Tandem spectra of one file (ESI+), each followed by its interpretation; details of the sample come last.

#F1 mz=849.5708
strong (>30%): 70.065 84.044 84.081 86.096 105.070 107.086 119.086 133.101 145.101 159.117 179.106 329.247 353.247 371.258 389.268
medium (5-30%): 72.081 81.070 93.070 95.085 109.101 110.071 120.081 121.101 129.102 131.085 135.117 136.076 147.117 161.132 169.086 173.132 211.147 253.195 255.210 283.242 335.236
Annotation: Fragments with one fitting formula: 173.132 C13H17+, 161.132 C12H17+, 159.117 C12H15+, 147.117 C11H15+, 145.101 C11H13+, 136.076 C8H10NO+, 135.117 C10H15+, 133.101 C10H13+, 131.085 C10H11+, 129.102 C6H13N2O+, 121.101 C9H13+, 120.081 C8H10N+, 119.086 C9H11+, 110.071 C5H8N3+, 109.101 C8H13+, 107.086 C8H11+, 105.070 C8H9+, 95.085 C7H11+, 93.070 C7H9+, 86.096 C5H12N+, 84.081 C5H10N+, 84.044 C4H6NO+, 81.070 C6H9+, 72.081 C4H10N+, 70.065 C4H8N+. Elutes at 300 s.

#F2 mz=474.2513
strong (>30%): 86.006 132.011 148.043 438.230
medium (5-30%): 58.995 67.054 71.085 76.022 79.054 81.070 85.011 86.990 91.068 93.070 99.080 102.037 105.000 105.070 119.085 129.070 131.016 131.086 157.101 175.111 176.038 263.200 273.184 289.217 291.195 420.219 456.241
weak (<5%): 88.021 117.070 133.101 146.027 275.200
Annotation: Likely formula C23H39NO7S ([M+H]+, ion C23H40NO7S+). Class: Carboxylic acids and derivatives. Elutes at 300 s.
Peaks: m/z 58.995 C2H3S+; m/z 67.054 C5H7+; m/z 71.085 C5H11+; m/z 76.022 C2H6NS+; m/z 79.054 C6H7+; m/z 81.070 C6H9+; m/z 85.011 C4H5S+; m/z 86.006 C3H4NS+; m/z 86.990 C3H3OS+; m/z 88.021 C3H6NS+; m/z 93.070 C7H9+; m/z 99.080 C6H11O+; m/z 102.037 C4H8NS+; m/z 105.000 C3H5O2S+; m/z 105.070 C8H9+; m/z 117.070 C9H9+; m/z 119.085 C9H11+; m/z 129.070 C10H9+; m/z 131.016 C5H7O2S+; m/z 131.086 C10H11+; m/z 132.011 C4H6NO2S+; m/z 133.101 C10H13+; m/z 146.027 C5H8NO2S+; m/z 148.043 C5H10NO2S+; m/z 157.101 C12H13+; m/z 175.111 C12H15O+; m/z 176.038 C6H10NO3S+; m/z 263.200 C17H27O2+; m/z 273.184 C18H25O2+; m/z 275.200 C18H27O2+; m/z 289.217 C19H29O2+; m/z 291.195 C18H27O3+; m/z 420.219 C23H34NO4S+ (loss of 3 H2O); m/z 438.230 C23H36NO5S+ (loss of 2 H2O); m/z 456.241 C23H38NO6S+ (loss of H2O)

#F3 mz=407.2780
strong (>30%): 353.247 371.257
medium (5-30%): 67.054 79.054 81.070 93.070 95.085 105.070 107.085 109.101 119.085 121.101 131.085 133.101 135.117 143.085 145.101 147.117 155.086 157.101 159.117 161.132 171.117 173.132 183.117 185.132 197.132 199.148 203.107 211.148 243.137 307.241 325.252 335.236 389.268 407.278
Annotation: Likely formula C24H38O5 ([M+H]+, ion C24H39O5+). Class: Steroids and steroid derivatives. Elutes at 303 s.
Peaks: m/z 67.054 C5H7+; m/z 79.054 C6H7+; m/z 81.070 C6H9+; m/z 93.070 C7H9+; m/z 95.085 C7H11+; m/z 105.070 C8H9+; m/z 107.085 C8H11+; m/z 109.101 C8H13+; m/z 119.085 C9H11+; m/z 121.101 C9H13+; m/z 131.085 C10H11+; m/z 133.101 C10H13+; m/z 135.117 C10H15+; m/z 143.085 C11H11+; m/z 145.101 C11H13+; m/z 147.117 C11H15+; m/z 155.086 C12H11+; m/z 157.101 C12H13+; m/z 159.117 C12H15+; m/z 161.132 C12H17+; m/z 171.117 C13H15+; m/z 173.132 C13H17+; m/z 183.117 C14H15+; m/z 185.132 C14H17+; m/z 197.132 C15H17+; m/z 199.148 C15H19+; m/z 203.107 C13H15O2+; m/z 211.148 C16H19+; m/z 307.241 C23H31+; m/z 325.252 C23H33O+ (loss of CH6O4); m/z 335.236 C24H31O+ (loss of H8O4); m/z 353.247 C24H33O2+ (loss of 3 H2O); m/z 371.257 C24H35O3+ (loss of 2 H2O); m/z 389.268 C24H37O4+ (loss of H2O); m/z 407.278 C24H39O5+ precursor
Structure candidates for C24H38O5 [M+H]+, most likely first: CC(CCC(=O)O)C1CCC2C3C(=O)C(O)C4CC(O)CCC4(C)C3CCC12C (0.05); 3alpha,12beta-Dihydroxy-11-oxo-5beta-cholan-24-oic Acid, CC(CCC(=O)O)C1CCC2C3CCC4CC(O)CCC4(C)C3C(=O)C(O)C12C (0.04); CC(CCC(=O)O)C1CCC2C3C(=O)CC4CC(O)CCC4(C)C3C(O)CC12C (0.03); CC12CCC(O)CC1C(=O)CC1C2CCC2(C)C(C(CO)CCC(=O)O)CCC12 (in silico) (0.03); something else (0.85)

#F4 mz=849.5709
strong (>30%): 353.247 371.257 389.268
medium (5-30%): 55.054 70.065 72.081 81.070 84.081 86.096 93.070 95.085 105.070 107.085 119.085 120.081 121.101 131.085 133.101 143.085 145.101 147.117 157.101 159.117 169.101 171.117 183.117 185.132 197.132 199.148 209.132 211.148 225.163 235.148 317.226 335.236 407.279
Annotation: Fragments with one fitting formula: 171.117 C13H15+, 169.101 C13H13+, 159.117 C12H15+, 157.101 C12H13+, 147.117 C11H15+, 145.101 C11H13+, 143.085 C11H11+, 133.101 C10H13+, 131.085 C10H11+, 121.101 C9H13+, 120.081 C8H10N+, 119.085 C9H11+, 107.085 C8H11+, 105.070 C8H9+, 95.085 C7H11+, 93.070 C7H9+, 86.096 C5H12N+, 84.081 C5H10N+, 81.070 C6H9+, 72.081 C4H10N+, 70.065 C4H8N+, 55.054 C4H7+. Elutes at 304 s.

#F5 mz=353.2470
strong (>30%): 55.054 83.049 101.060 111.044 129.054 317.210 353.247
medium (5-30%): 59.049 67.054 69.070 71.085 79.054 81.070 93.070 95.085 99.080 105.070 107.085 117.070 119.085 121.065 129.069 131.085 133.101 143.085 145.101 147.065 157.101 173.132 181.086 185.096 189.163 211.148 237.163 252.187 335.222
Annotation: Tentative composition C24H33O2+. Possibly formed in the source. Elutes at 307 s.
Peaks: m/z 55.054 C4H7+; m/z 59.049 C3H7O+; m/z 67.054 C5H7+; m/z 69.070 C5H9+; m/z 71.085 C5H11+; m/z 79.054 C6H7+; m/z 81.070 C6H9+; m/z 83.049 C5H7O+; m/z 93.070 C7H9+; m/z 95.085 C7H11+; m/z 99.080 C6H11O+; m/z 101.060 C5H9O2+; m/z 105.070 C8H9+; m/z 107.085 C8H11+; m/z 111.044 C6H7O2+; m/z 117.070 C9H9+; m/z 119.085 C9H11+; m/z 121.065 C8H9O+; m/z 129.069 C10H9+; m/z 131.085 C10H11+; m/z 133.101 C10H13+; m/z 143.085 C11H11+; m/z 145.101 C11H13+; m/z 157.101 C12H13+; m/z 173.132 C13H17+; m/z 185.096 C13H13O+; m/z 189.163 C14H21+; m/z 211.148 C16H19+; m/z 237.163 C18H21+; m/z 252.187 C19H24+•; m/z 353.247 C24H33O2+ precursor

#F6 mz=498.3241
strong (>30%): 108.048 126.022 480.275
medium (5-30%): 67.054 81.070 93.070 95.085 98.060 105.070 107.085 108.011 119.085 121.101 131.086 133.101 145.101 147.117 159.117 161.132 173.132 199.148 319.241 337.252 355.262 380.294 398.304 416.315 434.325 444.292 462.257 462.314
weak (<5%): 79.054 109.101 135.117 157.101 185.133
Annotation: Likely formula C27H47NO5S ([M+H]+, ion C27H48NO5S+). Class: Steroids and steroid derivatives. Elutes at 307 s.
Peaks: m/z 67.054 C5H7+; m/z 79.054 C6H7+; m/z 81.070 C6H9+; m/z 93.070 C7H9+; m/z 95.085 C7H11+; m/z 98.060 C5H8NO+; m/z 105.070 C8H9+; m/z 107.085 C8H11+; m/z 108.011 C2H6NO2S+; m/z 108.048 C3H10NOS+; m/z 109.101 C8H13+; m/z 119.085 C9H11+; m/z 121.101 C9H13+; m/z 126.022 C2H8NO3S+; m/z 131.086 C10H11+; m/z 133.101 C10H13+; m/z 135.117 C10H15+; m/z 145.101 C11H13+; m/z 147.117 C11H15+; m/z 157.101 C12H13+; m/z 159.117 C12H15+; m/z 161.132 C12H17+; m/z 173.132 C13H17+; m/z 185.133 C14H17+; m/z 199.148 C15H19+; m/z 319.241 C24H31+; m/z 337.252 C24H33O+; m/z 355.262 C24H35O2+; m/z 380.294 C26H38NO+; m/z 398.304 C26H40NO2+; m/z 416.315 C26H42NO3+ (loss of CH6O2S); m/z 434.325 C26H44NO4+ (loss of CH4OS); m/z 444.292 C27H42NO2S+ (loss of 3 H2O)
Structure candidates for C27H47NO5S [M+H]+, most likely first: CC(CCC(=O)NCCS(C)=O)C1CCC2C3C(O)C(O)C4CC(O)CCC4(C)C3CCC12C (in silico) (0.17); CC(CCC(=O)NCCS(C)=O)C1CCC2C3C(O)CC4CC(O)CCC4(C)C3CC(O)C12C (0.05); something else (0.78)

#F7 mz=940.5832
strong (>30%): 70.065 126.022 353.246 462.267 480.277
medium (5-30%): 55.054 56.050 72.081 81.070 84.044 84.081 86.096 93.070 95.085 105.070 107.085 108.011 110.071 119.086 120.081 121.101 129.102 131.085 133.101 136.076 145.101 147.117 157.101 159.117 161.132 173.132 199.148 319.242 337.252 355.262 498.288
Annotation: Fragments with one fitting formula: 173.132 C13H17+, 161.132 C12H17+, 159.117 C12H15+, 157.101 C12H13+, 147.117 C11H15+, 145.101 C11H13+, 136.076 C8H10NO+, 133.101 C10H13+, 131.085 C10H11+, 129.102 C6H13N2O+, 121.101 C9H13+, 120.081 C8H10N+, 119.086 C9H11+, 110.071 C5H8N3+, 107.085 C8H11+, 105.070 C8H9+, 95.085 C7H11+, 93.070 C7H9+, 86.096 C5H12N+, 84.081 C5H10N+, 84.044 C4H6NO+, 81.070 C6H9+, 72.081 C4H10N+, 70.065 C4H8N+, 56.050 C3H6N+, 55.054 C4H7+. Elutes at 308 s.

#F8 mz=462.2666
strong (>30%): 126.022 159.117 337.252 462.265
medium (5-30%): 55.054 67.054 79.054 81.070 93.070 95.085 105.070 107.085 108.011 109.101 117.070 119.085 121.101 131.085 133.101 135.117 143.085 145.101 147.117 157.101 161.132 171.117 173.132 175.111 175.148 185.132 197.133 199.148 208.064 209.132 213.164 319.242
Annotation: Tentative composition C26H40NO4S+. Possibly formed in the source. Elutes at 309 s.
Peaks: m/z 55.054 C4H7+; m/z 67.054 C5H7+; m/z 79.054 C6H7+; m/z 81.070 C6H9+; m/z 93.070 C7H9+; m/z 95.085 C7H11+; m/z 105.070 C8H9+; m/z 107.085 C8H11+; m/z 108.011 C2H6NO2S+; m/z 109.101 C8H13+; m/z 117.070 C9H9+; m/z 119.085 C9H11+; m/z 121.101 C9H13+; m/z 126.022 C2H8NO3S+; m/z 131.085 C10H11+; m/z 133.101 C10H13+; m/z 135.117 C10H15+; m/z 143.085 C11H11+; m/z 145.101 C11H13+; m/z 147.117 C11H15+; m/z 157.101 C12H13+; m/z 159.117 C12H15+; m/z 161.132 C12H17+; m/z 171.117 C13H15+; m/z 173.132 C13H17+; m/z 175.111 C12H15O+; m/z 175.148 C13H19+; m/z 185.132 C14H17+; m/z 197.133 C15H17+; m/z 199.148 C15H19+; m/z 208.064 C7H14NO4S+; m/z 209.132 C16H17+; m/z 213.164 C16H21+; m/z 319.242 C24H31+; m/z 337.252 C24H33O+; m/z 462.265 C26H40NO4S+ precursor

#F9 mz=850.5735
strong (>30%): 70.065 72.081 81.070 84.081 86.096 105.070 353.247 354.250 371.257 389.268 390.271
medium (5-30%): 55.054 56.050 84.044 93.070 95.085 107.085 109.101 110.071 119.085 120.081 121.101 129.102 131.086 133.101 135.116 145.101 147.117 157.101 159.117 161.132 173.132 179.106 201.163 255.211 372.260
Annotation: Fragments with one fitting formula: 173.132 C13H17+, 161.132 C12H17+, 159.117 C12H15+, 157.101 C12H13+, 147.117 C11H15+, 145.101 C11H13+, 135.116 C10H15+, 133.101 C10H13+, 131.086 C10H11+, 129.102 C6H13N2O+, 121.101 C9H13+, 120.081 C8H10N+, 119.085 C9H11+, 110.071 C5H8N3+, 109.101 C8H13+, 107.085 C8H11+, 105.070 C8H9+, 95.085 C7H11+, 93.070 C7H9+, 86.096 C5H12N+, 84.081 C5H10N+, 84.044 C4H6NO+, 81.070 C6H9+, 72.081 C4H10N+, 70.065 C4H8N+, 56.050 C3H6N+, 55.054 C4H7+. Elutes at 309 s.

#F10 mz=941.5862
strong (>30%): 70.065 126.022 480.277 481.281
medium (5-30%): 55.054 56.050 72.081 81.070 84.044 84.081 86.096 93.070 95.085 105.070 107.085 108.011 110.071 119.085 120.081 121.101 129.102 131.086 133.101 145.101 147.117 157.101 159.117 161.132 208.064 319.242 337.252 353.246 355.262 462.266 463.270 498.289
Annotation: Fragments with one fitting formula: 161.132 C12H17+, 159.117 C12H15+, 157.101 C12H13+, 147.117 C11H15+, 145.101 C11H13+, 133.101 C10H13+, 131.086 C10H11+, 129.102 C6H13N2O+, 121.101 C9H13+, 120.081 C8H10N+, 119.085 C9H11+, 110.071 C5H8N3+, 107.085 C8H11+, 105.070 C8H9+, 95.085 C7H11+, 93.070 C7H9+, 86.096 C5H12N+, 84.081 C5H10N+, 84.044 C4H6NO+, 81.070 C6H9+, 72.081 C4H10N+, 70.065 C4H8N+, 56.050 C3H6N+, 55.054 C4H7+. Elutes at 309 s.

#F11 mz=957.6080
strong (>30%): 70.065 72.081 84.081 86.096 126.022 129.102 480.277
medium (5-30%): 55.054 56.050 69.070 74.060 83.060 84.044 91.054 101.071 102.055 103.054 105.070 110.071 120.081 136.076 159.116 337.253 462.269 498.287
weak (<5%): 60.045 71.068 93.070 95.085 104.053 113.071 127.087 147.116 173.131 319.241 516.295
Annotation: Fragments with one fitting formula: 136.076 C8H10NO+, 129.102 C6H13N2O+, 120.081 C8H10N+, 110.071 C5H8N3+, 105.070 C8H9+, 103.054 C8H7+, 102.055 C4H8NO2+, 101.071 C4H9N2O+, 91.054 C7H7+, 86.096 C5H12N+, 84.081 C5H10N+, 84.044 C4H6NO+, 83.060 C4H7N2+, 74.060 C3H8NO+, 72.081 C4H10N+, 70.065 C4H8N+, 69.070 C5H9+, 56.050 C3H6N+, 55.054 C4H7+. Elutes at 311 s.

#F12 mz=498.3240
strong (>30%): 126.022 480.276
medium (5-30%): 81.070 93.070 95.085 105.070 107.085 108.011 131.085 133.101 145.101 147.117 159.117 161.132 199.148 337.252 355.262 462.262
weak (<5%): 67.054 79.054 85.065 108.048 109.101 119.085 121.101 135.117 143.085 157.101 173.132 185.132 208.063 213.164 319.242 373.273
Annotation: Tentative composition C27H48NO5S+. Elutes at 311 s.
Peaks: m/z 67.054 C5H7+; m/z 81.070 C6H9+; m/z 93.070 C7H9+; m/z 95.085 C7H11+; m/z 105.070 C8H9+; m/z 107.085 C8H11+; m/z 108.011 C2H6NO2S+; m/z 119.085 C9H11+; m/z 126.022 C2H8NO3S+; m/z 131.085 C10H11+; m/z 133.101 C10H13+; m/z 135.117 C10H15+; m/z 145.101 C11H13+; m/z 147.117 C11H15+; m/z 159.117 C12H15+; m/z 161.132 C12H17+; m/z 173.132 C13H17+; m/z 185.132 C14H17+; m/z 199.148 C15H19+; m/z 319.242 C24H31+; m/z 337.252 C24H33O+; m/z 355.262 C24H35O2+
Structure candidates for C27H47NO5S [M+H]+, most likely first: CC(CCC(=O)NCCS(=O)(=O)O)C1CCC2C3CC(C)C4CC(O)CCC4(C)C3CCC12C (0.05); CC1CCC2(C)C(C1)CC(O)C1C2CCC2(C)C(C(C)CCC(=O)NCCS(=O)(=O)O)CCC12 (0.04); COC1CCC2(C)C(CCC3C2CCC2(C)C(C(C)CCC(=O)NCCS(=O)(=O)O)CCC32)C1 (in silico) (0.04); CC1CC2CC(O)CCC2(C)C2CCC3(C)C(C(C)CCC(=O)NCCS(=O)(=O)O)CCC3C12 (in silico) (0.04); CC(CCC(=O)NCCS(=O)(=O)O)C1CCC2C1(C)CCC1C3(C)CCCCC3CC(O)C12C (0.04); something else (0.79)

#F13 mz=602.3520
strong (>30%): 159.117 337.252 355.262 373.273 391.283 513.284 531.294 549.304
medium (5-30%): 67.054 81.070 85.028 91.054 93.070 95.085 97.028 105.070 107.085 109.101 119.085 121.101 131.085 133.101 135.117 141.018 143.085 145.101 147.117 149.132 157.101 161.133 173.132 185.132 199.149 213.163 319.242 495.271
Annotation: Composition C30H52NO11+; not identified further. Class: Steroids and steroid derivatives. Elutes at 312 s.
Peaks: m/z 67.054 C5H7+; m/z 81.070 C6H9+; m/z 85.028 C4H5O2+; m/z 91.054 C7H7+; m/z 93.070 C7H9+; m/z 95.085 C7H11+; m/z 97.028 C5H5O2+; m/z 105.070 C8H9+; m/z 107.085 C8H11+; m/z 109.101 C8H13+; m/z 119.085 C9H11+; m/z 121.101 C9H13+; m/z 131.085 C10H11+; m/z 133.101 C10H13+; m/z 135.117 C10H15+; m/z 141.018 C6H5O4+; m/z 143.085 C11H11+; m/z 145.101 C11H13+; m/z 147.117 C11H15+; m/z 149.132 C11H17+; m/z 157.101 C12H13+; m/z 159.117 C12H15+; m/z 161.133 C12H17+; m/z 173.132 C13H17+; m/z 185.132 C14H17+; m/z 199.149 C15H19+; m/z 213.163 C16H21+; m/z 319.242 C24H31+; m/z 373.273 C24H37O3+; m/z 391.283 C24H39O4+; m/z 513.284 C30H41O7+ (loss of H11NO4); m/z 531.294 C30H43O8+ (loss of H9NO3); m/z 549.304 C30H45O9+ (loss of 2 H2O + NH3)

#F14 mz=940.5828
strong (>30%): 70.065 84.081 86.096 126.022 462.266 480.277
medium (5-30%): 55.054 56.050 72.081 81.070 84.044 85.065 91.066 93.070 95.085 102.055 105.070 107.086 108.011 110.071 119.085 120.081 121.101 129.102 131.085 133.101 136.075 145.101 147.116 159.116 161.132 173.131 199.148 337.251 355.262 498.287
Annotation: Fragments with one fitting formula: 161.132 C12H17+, 159.116 C12H15+, 147.116 C11H15+, 145.101 C11H13+, 136.075 C8H10NO+, 133.101 C10H13+, 131.085 C10H11+, 129.102 C6H13N2O+, 121.101 C9H13+, 120.081 C8H10N+, 119.085 C9H11+, 110.071 C5H8N3+, 107.086 C8H11+, 105.070 C8H9+, 102.055 C4H8NO2+, 95.085 C7H11+, 93.070 C7H9+, 86.096 C5H12N+, 85.065 C5H9O+, 84.081 C5H10N+, 84.044 C4H6NO+, 81.070 C6H9+, 72.081 C4H10N+, 70.065 C4H8N+, 56.050 C3H6N+, 55.054 C4H7+. Elutes at 312 s.

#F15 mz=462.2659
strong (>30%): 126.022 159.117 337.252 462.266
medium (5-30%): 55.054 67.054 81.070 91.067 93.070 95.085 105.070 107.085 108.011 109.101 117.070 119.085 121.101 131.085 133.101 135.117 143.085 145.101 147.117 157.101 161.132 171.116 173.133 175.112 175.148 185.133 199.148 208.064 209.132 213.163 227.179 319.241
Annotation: Tentative composition C26H40NO4S+. Possibly formed in the source. Elutes at 313 s.
Peaks: m/z 55.054 C4H7+; m/z 67.054 C5H7+; m/z 81.070 C6H9+; m/z 93.070 C7H9+; m/z 95.085 C7H11+; m/z 105.070 C8H9+; m/z 107.085 C8H11+; m/z 108.011 C2H6NO2S+; m/z 109.101 C8H13+; m/z 117.070 C9H9+; m/z 119.085 C9H11+; m/z 121.101 C9H13+; m/z 126.022 C2H8NO3S+; m/z 131.085 C10H11+; m/z 133.101 C10H13+; m/z 135.117 C10H15+; m/z 143.085 C11H11+; m/z 145.101 C11H13+; m/z 147.117 C11H15+; m/z 157.101 C12H13+; m/z 159.117 C12H15+; m/z 161.132 C12H17+; m/z 171.116 C13H15+; m/z 173.133 C13H17+; m/z 175.112 C12H15O+; m/z 175.148 C13H19+; m/z 185.133 C14H17+; m/z 199.148 C15H19+; m/z 208.064 C7H14NO4S+; m/z 209.132 C16H17+; m/z 213.163 C16H21+; m/z 227.179 C17H23+; m/z 319.241 C24H31+; m/z 337.252 C24H33O+; m/z 462.266 C26H40NO4S+ precursor

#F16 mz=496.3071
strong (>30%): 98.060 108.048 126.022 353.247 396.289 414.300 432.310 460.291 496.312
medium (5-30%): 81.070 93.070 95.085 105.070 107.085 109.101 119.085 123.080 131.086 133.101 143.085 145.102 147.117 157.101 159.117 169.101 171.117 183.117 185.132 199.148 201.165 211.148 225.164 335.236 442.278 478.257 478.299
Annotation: Fragments with one fitting formula: 171.117 C13H15+, 169.101 C13H13+, 159.117 C12H15+, 157.101 C12H13+, 147.117 C11H15+, 145.102 C11H13+, 143.085 C11H11+, 133.101 C10H13+, 131.086 C10H11+, 123.080 C8H11O+, 119.085 C9H11+, 109.101 C8H13+, 107.085 C8H11+, 105.070 C8H9+, 98.060 C5H8NO+, 95.085 C7H11+, 93.070 C7H9+, 81.070 C6H9+. Elutes at 314 s.

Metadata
Sample origin: Mus musculus
Mass spectrometer: Q Exactive
Study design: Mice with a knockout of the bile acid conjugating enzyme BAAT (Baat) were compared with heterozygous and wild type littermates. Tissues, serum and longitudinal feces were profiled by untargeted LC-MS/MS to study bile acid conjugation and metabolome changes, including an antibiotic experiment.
Sample: material: ileum; extract: 70% methanol
Data set: BAAT knockout mouse metabolome
